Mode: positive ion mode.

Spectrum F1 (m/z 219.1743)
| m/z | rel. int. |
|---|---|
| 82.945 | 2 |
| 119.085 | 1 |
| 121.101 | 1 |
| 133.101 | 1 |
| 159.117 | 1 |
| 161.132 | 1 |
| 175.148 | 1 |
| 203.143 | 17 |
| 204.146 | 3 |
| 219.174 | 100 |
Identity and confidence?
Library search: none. Formula: undetermined. By mass alone: 161.132 C12H17+, 159.117 C12H15+, 133.101 C10H13+, 121.101 C9H13+, 119.085 C9H11+. Retention 583 s.

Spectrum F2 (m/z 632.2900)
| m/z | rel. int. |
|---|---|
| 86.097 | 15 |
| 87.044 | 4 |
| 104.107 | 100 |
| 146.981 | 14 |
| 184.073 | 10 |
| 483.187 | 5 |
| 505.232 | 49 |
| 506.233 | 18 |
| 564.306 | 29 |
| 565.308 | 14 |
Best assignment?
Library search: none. Formula: undetermined. By mass alone: 104.107 C5H14NO+, 86.097 C5H12N+. Retention 586 s.

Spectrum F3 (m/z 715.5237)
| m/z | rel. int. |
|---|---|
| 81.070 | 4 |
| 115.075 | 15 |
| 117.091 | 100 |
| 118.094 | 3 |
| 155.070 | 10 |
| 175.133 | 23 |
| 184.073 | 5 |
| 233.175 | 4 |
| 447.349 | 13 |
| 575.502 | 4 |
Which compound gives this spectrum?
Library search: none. Formula: undetermined. By mass alone: 155.070 C8H11O3+, 117.091 C6H13O2+, 115.075 C6H11O2+. Retention 587 s.

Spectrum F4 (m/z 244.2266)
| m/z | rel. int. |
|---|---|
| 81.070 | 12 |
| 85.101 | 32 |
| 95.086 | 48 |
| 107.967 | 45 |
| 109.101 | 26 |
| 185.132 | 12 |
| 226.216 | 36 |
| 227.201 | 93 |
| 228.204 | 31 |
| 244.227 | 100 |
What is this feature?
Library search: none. Formula: undetermined. By mass alone: 85.101 C6H13+. Retention 588 s.

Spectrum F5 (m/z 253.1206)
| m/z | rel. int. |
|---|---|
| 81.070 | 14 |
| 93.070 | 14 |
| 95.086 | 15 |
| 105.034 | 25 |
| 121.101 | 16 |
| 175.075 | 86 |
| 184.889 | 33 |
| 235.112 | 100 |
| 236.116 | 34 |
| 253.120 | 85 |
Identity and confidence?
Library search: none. Formula: undetermined. By mass alone: 121.101 C9H13+, 95.086 C7H11+, 93.070 C7H9+, 81.070 C6H9+. Retention 589 s.

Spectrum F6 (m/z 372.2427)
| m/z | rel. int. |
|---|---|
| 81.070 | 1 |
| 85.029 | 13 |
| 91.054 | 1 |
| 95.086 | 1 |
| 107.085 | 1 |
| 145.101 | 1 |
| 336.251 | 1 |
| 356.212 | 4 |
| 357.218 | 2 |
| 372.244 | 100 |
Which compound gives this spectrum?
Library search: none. Formula: undetermined. By mass alone: 95.086 C7H11+, 91.054 C7H7+, 85.029 C4H5O2+, 81.070 C6H9+. Retention 591 s.

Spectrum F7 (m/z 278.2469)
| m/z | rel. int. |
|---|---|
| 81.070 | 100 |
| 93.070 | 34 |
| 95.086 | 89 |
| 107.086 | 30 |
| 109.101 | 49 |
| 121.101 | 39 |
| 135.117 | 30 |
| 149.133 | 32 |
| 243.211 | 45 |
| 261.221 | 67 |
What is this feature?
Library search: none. Formula: undetermined. By mass alone: 149.133 C11H17+, 135.117 C10H15+, 121.101 C9H13+, 109.101 C8H13+, 107.086 C8H11+, 95.086 C7H11+, 93.070 C7H9+, 81.070 C6H9+. Retention 591 s.

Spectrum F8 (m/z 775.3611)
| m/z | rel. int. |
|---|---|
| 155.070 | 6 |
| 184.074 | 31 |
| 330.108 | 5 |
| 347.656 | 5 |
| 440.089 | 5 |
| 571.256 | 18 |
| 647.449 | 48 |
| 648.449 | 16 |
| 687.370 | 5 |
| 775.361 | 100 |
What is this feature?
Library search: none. Formula: undetermined. Retention 593 s.

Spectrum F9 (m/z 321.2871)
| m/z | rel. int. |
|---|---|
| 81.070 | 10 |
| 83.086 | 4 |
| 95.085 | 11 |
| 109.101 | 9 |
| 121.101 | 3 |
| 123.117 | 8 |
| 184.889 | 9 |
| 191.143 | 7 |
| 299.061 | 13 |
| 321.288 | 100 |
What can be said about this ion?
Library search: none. Formula: undetermined. By mass alone: 121.101 C9H13+, 109.101 C8H13+, 95.085 C7H11+, 83.086 C6H11+, 81.070 C6H9+. Retention 595 s.

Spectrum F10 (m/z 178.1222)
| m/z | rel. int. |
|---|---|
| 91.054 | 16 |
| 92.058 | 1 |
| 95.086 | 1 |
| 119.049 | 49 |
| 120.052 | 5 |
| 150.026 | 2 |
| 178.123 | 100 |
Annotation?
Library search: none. Formula: undetermined. By mass alone: 91.054 C7H7+. Retention 595 s.

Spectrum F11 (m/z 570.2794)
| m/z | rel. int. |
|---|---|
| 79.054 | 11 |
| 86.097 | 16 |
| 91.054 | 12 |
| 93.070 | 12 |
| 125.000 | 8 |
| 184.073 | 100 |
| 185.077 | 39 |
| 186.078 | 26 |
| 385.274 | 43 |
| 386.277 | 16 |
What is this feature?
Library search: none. Formula: undetermined. By mass alone: 93.070 C7H9+, 91.054 C7H7+, 86.097 C5H12N+, 79.054 C6H7+. Retention 595 s.

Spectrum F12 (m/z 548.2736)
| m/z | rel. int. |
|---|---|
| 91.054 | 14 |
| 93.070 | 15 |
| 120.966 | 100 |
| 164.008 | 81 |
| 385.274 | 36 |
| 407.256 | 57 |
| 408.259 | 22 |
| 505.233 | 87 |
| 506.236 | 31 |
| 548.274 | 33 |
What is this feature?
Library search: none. Formula: undetermined. By mass alone: 93.070 C7H9+, 91.054 C7H7+. Retention 596 s.

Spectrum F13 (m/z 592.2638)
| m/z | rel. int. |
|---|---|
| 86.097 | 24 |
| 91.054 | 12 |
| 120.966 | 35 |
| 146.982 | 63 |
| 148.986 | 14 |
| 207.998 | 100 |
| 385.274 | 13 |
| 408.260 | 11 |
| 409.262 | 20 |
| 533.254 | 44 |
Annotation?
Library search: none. Formula: undetermined. By mass alone: 91.054 C7H7+, 86.097 C5H12N+. Retention 596 s.

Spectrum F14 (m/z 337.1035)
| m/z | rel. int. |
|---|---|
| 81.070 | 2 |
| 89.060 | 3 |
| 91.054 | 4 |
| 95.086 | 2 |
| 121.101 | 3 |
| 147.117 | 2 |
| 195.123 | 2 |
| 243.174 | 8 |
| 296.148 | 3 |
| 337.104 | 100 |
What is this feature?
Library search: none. Formula: undetermined. By mass alone: 147.117 C11H15+, 121.101 C9H13+, 95.086 C7H11+, 91.054 C7H7+, 89.060 C4H9O2+, 81.070 C6H9+. Retention 597 s.

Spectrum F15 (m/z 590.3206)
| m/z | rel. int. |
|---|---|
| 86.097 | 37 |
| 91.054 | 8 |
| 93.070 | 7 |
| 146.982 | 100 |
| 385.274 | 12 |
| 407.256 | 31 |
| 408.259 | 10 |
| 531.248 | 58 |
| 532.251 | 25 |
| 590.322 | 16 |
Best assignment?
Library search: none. Formula: undetermined. By mass alone: 93.070 C7H9+, 91.054 C7H7+, 86.097 C5H12N+. Retention 597 s.

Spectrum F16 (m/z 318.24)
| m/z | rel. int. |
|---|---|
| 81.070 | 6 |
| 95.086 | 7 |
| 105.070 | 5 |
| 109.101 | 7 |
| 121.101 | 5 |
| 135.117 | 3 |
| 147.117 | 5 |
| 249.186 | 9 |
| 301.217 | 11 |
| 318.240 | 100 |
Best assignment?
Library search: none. Formula: undetermined. By mass alone: 135.117 C10H15+, 121.101 C9H13+, 109.101 C8H13+, 105.070 C8H9+, 95.086 C7H11+, 81.070 C6H9+. Retention 598 s.

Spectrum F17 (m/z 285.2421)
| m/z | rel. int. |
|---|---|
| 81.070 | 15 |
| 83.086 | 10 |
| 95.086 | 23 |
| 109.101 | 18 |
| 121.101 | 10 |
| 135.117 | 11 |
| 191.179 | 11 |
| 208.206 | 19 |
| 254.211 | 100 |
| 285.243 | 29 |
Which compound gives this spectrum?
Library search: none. Formula: undetermined. By mass alone: 109.101 C8H13+, 95.086 C7H11+, 83.086 C6H11+, 81.070 C6H9+. Retention 599 s.

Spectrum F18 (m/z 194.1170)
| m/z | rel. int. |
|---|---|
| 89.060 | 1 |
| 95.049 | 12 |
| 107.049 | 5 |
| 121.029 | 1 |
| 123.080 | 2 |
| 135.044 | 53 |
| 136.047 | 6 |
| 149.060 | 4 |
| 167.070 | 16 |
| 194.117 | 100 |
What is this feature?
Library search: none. Formula: undetermined. By mass alone: 107.049 C7H7O+, 95.049 C6H7O+. Retention 599 s.

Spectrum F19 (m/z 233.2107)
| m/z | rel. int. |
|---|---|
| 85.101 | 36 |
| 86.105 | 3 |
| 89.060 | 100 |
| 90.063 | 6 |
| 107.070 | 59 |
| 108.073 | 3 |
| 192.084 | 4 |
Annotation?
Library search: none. Formula: undetermined. By mass alone: 107.070 C4H11O3+, 89.060 C4H9O2+, 85.101 C6H13+. Retention 600 s.

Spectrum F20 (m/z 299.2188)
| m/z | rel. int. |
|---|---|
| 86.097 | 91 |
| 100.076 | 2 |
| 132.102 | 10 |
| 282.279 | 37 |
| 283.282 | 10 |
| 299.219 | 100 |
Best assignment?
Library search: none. Formula: undetermined. By mass alone: 86.097 C5H12N+. Retention 600 s.

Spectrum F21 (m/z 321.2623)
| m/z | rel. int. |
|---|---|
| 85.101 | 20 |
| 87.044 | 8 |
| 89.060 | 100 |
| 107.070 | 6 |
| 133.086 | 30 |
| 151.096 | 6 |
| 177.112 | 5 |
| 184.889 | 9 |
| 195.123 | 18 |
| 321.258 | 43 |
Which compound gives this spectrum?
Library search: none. Formula: undetermined. By mass alone: 133.086 C6H13O3+, 107.070 C4H11O3+, 89.060 C4H9O2+, 87.044 C4H7O2+, 85.101 C6H13+. Retention 601 s.

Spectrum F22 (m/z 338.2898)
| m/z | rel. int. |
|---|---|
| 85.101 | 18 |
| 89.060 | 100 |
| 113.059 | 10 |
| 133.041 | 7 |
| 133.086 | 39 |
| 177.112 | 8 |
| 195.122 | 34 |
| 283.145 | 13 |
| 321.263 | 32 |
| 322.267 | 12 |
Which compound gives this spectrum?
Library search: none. Formula: undetermined. By mass alone: 133.086 C6H13O3+, 89.060 C4H9O2+, 85.101 C6H13+. Retention 601 s.

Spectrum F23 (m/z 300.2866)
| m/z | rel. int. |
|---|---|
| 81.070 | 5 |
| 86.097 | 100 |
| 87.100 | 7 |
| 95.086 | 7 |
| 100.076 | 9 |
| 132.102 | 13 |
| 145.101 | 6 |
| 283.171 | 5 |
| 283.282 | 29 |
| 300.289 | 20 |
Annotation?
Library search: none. Formula: undetermined. By mass alone: 100.076 C5H10NO+, 95.086 C7H11+, 86.097 C5H12N+. Retention 604 s.

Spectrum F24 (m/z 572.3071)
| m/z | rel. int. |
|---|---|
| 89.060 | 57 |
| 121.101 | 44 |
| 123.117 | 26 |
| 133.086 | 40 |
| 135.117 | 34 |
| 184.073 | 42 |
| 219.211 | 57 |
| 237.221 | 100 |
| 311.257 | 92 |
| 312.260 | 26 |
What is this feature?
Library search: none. Formula: undetermined. By mass alone: 135.117 C10H15+, 133.086 C6H13O3+, 123.117 C9H15+, 121.101 C9H13+, 89.060 C4H9O2+. Retention 604 s.

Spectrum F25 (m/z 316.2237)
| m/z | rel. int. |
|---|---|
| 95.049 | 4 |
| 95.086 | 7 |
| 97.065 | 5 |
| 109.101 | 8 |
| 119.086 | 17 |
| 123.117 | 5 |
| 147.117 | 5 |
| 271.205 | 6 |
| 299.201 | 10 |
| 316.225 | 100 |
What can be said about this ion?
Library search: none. Formula: undetermined. By mass alone: 147.117 C11H15+, 123.117 C9H15+, 119.086 C9H11+, 109.101 C8H13+, 97.065 C6H9O+, 95.086 C7H11+, 95.049 C6H7O+. Retention 605 s.

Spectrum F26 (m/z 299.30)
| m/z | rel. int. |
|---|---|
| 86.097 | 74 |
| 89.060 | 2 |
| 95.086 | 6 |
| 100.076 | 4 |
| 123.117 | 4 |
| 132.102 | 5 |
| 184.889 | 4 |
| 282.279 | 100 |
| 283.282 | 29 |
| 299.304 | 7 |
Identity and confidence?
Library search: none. Formula: undetermined. By mass alone: 95.086 C7H11+, 86.097 C5H12N+. Retention 605 s.

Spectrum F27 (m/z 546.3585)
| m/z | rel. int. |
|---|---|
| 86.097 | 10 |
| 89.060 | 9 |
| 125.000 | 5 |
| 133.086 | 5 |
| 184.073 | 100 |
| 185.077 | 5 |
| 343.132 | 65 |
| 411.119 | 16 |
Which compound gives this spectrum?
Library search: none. Formula: undetermined. By mass alone: 89.060 C4H9O2+, 86.097 C5H12N+. Retention 608 s.

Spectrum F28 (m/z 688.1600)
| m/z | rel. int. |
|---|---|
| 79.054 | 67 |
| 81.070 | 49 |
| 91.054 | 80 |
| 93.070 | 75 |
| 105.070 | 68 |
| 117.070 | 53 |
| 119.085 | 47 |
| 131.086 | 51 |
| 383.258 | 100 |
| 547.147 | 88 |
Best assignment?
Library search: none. Formula: undetermined. By mass alone: 131.086 C10H11+, 119.085 C9H11+, 117.070 C9H9+, 105.070 C8H9+, 93.070 C7H9+, 91.054 C7H7+, 81.070 C6H9+, 79.054 C6H7+. Retention 608 s.

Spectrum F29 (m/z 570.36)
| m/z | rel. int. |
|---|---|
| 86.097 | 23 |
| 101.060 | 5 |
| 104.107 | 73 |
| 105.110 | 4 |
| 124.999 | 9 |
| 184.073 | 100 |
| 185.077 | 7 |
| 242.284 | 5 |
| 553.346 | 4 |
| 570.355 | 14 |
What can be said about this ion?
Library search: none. Formula: undetermined. By mass alone: 104.107 C5H14NO+, 101.060 C5H9O2+, 86.097 C5H12N+. Retention 608 s.

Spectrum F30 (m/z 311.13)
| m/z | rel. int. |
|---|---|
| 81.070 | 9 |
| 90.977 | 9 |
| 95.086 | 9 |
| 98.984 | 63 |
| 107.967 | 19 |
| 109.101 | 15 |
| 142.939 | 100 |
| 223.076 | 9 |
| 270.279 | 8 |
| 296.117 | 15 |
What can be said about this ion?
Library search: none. Formula: undetermined. By mass alone: 109.101 C8H13+, 95.086 C7H11+, 81.070 C6H9+. Retention 609 s.

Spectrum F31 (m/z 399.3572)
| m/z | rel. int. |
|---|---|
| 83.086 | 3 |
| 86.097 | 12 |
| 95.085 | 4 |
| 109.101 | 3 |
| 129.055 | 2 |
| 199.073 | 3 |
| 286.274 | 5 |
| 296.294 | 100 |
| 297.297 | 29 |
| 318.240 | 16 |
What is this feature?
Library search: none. Formula: undetermined. By mass alone: 86.097 C5H12N+. Retention 609 s.

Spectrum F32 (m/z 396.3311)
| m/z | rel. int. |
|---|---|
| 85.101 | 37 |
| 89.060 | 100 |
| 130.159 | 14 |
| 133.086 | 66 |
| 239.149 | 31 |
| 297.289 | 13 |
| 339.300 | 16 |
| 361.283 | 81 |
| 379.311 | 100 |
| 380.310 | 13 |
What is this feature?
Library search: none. Formula: undetermined. By mass alone: 133.086 C6H13O3+, 130.159 C8H20N+, 89.060 C4H9O2+, 85.101 C6H13+. Retention 610 s.

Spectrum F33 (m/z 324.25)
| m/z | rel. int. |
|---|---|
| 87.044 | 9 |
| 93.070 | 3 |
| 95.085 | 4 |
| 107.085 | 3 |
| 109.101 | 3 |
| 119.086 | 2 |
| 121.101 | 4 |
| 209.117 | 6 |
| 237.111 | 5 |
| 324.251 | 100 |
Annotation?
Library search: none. Formula: undetermined. By mass alone: 121.101 C9H13+, 119.086 C9H11+, 109.101 C8H13+, 107.085 C8H11+, 95.085 C7H11+, 93.070 C7H9+, 87.044 C4H7O2+. Retention 610 s.

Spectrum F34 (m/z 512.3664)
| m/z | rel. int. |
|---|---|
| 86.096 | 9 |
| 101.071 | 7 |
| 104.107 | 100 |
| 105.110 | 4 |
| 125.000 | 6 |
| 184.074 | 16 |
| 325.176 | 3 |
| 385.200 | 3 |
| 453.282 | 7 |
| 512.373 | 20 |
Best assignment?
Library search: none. Formula: undetermined. By mass alone: 104.107 C5H14NO+, 101.071 C4H9N2O+, 86.096 C5H12N+. Retention 610 s.

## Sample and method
Source given for the study: environmental samples
Instrument: Q Exactive
Preparation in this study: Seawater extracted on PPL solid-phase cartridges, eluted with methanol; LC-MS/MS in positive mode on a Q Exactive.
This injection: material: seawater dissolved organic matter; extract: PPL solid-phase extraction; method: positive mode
Title: Marine DOM Hawaii K-Bay Survey
